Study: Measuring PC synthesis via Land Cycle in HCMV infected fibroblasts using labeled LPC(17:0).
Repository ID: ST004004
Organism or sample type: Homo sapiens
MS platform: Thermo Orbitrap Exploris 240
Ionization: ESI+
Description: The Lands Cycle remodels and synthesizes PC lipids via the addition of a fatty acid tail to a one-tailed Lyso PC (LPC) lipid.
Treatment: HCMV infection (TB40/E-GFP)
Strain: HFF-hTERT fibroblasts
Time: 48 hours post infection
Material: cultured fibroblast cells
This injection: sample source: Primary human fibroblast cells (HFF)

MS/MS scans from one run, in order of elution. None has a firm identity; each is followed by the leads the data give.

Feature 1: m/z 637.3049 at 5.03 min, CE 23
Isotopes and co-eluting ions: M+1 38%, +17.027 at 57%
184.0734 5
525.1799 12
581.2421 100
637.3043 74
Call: Precursor loses C4H8 to 581.2421. Tentative formulas, best first: C28H46N4NaO11+, score 0.40; C29H49O15+, score 0.32. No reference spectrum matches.

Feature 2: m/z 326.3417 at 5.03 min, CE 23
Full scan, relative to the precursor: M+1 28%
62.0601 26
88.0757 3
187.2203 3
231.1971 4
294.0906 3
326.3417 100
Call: Tentative formulas, best first: C21H44NO+, score 0.61. The first would be C21H43NO as [M+H]+. If C21H44NO+: main product ions: 88.0757 C4H10NO+, 62.0601 C2H8NO+. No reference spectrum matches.

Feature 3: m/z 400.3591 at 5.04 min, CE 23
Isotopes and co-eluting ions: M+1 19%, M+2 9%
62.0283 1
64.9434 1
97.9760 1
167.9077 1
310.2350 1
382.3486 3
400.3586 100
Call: Ion formula probably C24H48NO3+. What was isolated is the M+2 isotope of that ion.
